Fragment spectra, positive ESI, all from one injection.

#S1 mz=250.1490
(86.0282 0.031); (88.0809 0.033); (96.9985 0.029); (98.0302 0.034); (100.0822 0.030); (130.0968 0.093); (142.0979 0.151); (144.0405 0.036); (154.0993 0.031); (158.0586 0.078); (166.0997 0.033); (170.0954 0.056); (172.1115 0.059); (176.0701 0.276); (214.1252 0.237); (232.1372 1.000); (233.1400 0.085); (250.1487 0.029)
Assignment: Mass differences fit H2O to 232.1372. Small ions: 130.0968 C5H12N3O+. Elutes at 0.4 min.

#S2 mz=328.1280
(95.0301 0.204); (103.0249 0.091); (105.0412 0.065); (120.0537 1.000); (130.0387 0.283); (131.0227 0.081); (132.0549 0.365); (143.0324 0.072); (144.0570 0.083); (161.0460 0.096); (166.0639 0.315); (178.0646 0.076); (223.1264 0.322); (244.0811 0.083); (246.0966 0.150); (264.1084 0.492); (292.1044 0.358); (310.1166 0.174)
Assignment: Mass differences fit H2O to 310.1166. Small ions: 132.0549 C7H6N3+. Elutes at 0.6 min.

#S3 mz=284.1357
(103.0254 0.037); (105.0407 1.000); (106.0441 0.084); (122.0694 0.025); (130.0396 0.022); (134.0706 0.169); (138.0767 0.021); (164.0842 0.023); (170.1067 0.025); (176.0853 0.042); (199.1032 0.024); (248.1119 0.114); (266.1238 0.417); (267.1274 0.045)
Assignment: Mass differences fit H2O to 266.1238. Tentative formulas, best first: C11H18N5O4+ 0.87. Top candidate: [M+H]+ of C11H17N5O4. If C11H18N5O4+: main product ions: 266.1238 C11H16N5O3+, 134.0706 C7H8N3+. Elutes at 0.7 min.

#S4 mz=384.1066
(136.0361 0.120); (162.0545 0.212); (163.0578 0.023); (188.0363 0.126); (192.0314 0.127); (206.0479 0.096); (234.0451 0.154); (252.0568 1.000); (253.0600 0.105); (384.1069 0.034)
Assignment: Tentative formulas, best first: C16H22N3O4S2+ 0.10. Elutes at 0.7 min.

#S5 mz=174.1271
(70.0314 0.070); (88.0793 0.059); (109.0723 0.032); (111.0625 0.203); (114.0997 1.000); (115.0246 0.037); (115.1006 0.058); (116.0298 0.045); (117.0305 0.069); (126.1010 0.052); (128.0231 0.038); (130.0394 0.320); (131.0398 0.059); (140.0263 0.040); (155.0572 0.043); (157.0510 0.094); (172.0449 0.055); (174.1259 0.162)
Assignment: Tentative composition C12H16N+. This scan alone may not settle the call. Some main peaks are unassigned, so the spectrum may be mixed. Elutes at 0.9 min.

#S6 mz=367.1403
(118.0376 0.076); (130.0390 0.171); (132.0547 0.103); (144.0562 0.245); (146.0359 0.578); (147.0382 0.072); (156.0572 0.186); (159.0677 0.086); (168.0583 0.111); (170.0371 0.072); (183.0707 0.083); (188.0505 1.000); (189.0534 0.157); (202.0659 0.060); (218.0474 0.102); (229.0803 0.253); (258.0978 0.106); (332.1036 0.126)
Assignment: Mass differences fit H2O + NH3 to 332.1036. Small ions: 132.0547 C7H6N3+. Elutes at 0.9 min.

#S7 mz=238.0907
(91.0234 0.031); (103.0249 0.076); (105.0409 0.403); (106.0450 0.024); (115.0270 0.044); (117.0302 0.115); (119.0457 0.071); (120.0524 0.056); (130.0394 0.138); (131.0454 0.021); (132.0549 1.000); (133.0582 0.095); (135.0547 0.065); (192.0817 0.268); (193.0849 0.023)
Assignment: Small ions: 132.0549 C7H6N3+. Elutes at 0.9 min.

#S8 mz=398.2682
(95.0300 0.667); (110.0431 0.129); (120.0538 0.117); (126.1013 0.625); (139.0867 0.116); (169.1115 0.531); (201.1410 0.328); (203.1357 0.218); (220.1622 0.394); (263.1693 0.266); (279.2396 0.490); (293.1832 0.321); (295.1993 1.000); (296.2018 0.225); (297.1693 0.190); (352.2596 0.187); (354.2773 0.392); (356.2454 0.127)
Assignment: Mass differences fit CO2 to 354.2773. Small ions: 139.0867 C7H11N2O+. Elutes at 1.1 min.

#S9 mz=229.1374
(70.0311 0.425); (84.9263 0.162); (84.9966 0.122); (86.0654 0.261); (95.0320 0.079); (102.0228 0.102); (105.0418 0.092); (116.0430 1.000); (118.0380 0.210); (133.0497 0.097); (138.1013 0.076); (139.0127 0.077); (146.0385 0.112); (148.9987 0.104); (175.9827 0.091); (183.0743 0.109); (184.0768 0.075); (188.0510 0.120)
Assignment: Unknown. Elutes at 1.2 min.

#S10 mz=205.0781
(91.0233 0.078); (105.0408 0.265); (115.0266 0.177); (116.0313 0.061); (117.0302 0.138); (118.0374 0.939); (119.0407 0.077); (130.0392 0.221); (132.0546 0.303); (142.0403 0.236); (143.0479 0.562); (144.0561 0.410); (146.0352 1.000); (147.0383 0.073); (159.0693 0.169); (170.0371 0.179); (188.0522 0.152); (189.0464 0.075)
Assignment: Mass differences fit NH3 to 188.0522. Elutes at 1.3 min.

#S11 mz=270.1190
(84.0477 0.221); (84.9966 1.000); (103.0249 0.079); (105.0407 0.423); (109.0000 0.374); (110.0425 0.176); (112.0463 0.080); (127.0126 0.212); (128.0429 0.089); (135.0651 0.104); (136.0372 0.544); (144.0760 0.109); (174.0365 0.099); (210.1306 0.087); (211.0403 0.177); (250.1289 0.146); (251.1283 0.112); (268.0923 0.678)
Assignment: Small ions: 144.0760 C5H10N3O2+. Elutes at 1.7 min.

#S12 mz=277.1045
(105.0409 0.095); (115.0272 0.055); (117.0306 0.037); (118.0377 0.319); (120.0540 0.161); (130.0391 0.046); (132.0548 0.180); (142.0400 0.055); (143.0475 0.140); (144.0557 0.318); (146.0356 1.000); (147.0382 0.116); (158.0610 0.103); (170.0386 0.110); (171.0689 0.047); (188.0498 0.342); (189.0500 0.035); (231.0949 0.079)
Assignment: Probably not a sample metabolite as such: calcium adduct ion, CaC13H21N2S+. Confidence 0.50. Elutes at 1.9 min.

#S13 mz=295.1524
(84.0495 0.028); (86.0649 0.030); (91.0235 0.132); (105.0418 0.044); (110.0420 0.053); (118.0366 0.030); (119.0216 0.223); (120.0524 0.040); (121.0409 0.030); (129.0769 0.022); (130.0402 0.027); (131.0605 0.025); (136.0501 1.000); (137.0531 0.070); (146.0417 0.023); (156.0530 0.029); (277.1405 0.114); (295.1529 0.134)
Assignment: Mass differences fit H2O to 277.1405. Elutes at 2.1 min.

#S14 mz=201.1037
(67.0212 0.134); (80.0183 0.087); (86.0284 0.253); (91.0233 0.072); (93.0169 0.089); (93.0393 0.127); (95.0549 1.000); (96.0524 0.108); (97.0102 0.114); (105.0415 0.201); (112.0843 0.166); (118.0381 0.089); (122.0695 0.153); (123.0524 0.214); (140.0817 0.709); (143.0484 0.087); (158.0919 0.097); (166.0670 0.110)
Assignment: Mass differences fit H2O + NH3 to 166.0670. Elutes at 2.1 min.

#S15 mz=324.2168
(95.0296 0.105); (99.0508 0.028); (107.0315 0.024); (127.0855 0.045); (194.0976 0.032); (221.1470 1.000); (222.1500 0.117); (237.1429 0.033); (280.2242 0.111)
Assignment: Tentative composition C18H30NO4+. This scan alone may not settle the call. Some main peaks are unassigned, so the spectrum may be mixed. Elutes at 2.3 min.

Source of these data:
Source: Chlorophyllum rachodes
Instrument: impact HD
Study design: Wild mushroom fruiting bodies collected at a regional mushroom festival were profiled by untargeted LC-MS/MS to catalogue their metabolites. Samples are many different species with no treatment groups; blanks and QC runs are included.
Material: mushroom fruiting body tissue
Extract: methanol
Setting: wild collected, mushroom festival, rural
Title: Mount Pisgah Mushrooms 2019 Samples
